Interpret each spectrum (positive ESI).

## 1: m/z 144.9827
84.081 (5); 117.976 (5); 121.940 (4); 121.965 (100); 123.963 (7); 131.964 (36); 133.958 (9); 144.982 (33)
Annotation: Likely inorganic or metal-containing ion. (p = 0.80). tR 9.7 min.

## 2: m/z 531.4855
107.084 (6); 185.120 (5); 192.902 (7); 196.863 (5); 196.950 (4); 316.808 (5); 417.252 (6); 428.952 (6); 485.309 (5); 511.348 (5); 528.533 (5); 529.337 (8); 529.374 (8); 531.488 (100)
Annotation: Ion formula probably C32H64N2NaO2+. This ion alone may not settle the call. tR 9.7 min.

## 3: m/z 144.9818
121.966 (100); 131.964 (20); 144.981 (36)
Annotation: Likely inorganic or metal-containing ion. (p = 0.80). tR 10.0 min.

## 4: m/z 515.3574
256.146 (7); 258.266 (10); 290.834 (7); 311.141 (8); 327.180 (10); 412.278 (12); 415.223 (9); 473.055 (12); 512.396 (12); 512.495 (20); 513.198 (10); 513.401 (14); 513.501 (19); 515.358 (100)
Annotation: Ion formula probably C28H51O8+. This scan alone may not settle the call. tR 10.1 min.

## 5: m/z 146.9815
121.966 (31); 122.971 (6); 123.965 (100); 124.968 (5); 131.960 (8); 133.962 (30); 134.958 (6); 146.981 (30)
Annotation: Likely inorganic or metal-containing ion. (p = 0.80). tR 10.1 min.

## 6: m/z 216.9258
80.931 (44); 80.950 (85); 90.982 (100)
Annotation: Likely inorganic or metal-containing ion. This scan alone may not settle the call. (p = 0.77). tR 10.1 min.

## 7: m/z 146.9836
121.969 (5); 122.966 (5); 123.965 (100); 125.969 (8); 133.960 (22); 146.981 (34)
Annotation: Likely inorganic or metal-containing ion. (p = 0.80). tR 10.1 min.

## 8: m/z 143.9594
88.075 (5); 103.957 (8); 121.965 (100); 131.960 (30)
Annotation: Likely inorganic or metal-containing ion. (p = 0.80). tR 10.1 min.

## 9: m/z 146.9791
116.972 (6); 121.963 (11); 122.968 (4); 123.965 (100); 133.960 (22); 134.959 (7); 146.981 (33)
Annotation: Likely inorganic or metal-containing ion. (p = 0.80). tR 10.2 min.

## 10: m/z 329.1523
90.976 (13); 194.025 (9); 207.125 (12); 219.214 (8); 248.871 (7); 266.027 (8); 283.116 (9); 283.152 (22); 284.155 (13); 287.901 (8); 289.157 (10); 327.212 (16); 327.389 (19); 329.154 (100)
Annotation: Ion formula probably C15H25N2O4S+. This scan alone may not settle the call. tR 10.3 min.

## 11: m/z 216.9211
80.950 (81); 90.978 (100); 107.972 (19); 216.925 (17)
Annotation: Likely salt cluster ion: C2O2ClF3Na3+. This scan alone may not settle the call. (p = 0.92). tR 10.3 min.

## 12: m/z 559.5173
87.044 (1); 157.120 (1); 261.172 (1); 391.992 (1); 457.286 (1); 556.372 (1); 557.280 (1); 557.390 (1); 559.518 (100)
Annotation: Ion formula probably C34H68N2NaO2+. This ion alone may not settle the call. tR 10.4 min.

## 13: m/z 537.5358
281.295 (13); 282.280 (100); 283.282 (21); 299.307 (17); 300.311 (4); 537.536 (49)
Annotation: [M+H]+ of C34H68N2O2; a weak lead is N-[2-(hexadecanoylamino)ethyl]hexadecanamide, CCCCCCCCCCCCCCCC(=O)NCCNC(=O)CCCCCCCCCCCCCCC or something close to it. Likely class: Fatty Acyls. (p = 0.68). tR 10.4 min.
Fragment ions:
m/z 537.536 precursor
m/z 299.307 C18H39N2O+
m/z 282.280 C18H36NO+
m/z 281.295 C18H37N2+
Structure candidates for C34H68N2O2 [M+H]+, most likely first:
N-[2-(hexadecanoylamino)ethyl]hexadecanamide, CCCCCCCCCCCCCCCC(=O)NCCNC(=O)CCCCCCCCCCCCCCC 0.68
something else 0.32

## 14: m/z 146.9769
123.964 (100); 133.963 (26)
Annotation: Likely inorganic or metal-containing ion. (p = 0.80). tR 10.5 min.

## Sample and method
Species: Homo sapiens
Instrument: maXis
Preparation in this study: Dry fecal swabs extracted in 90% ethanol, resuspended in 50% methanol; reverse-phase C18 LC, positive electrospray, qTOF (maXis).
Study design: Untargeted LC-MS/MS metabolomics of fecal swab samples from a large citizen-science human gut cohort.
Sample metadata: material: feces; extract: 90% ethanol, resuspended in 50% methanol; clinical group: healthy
Dataset: AmericanGut3K dataset
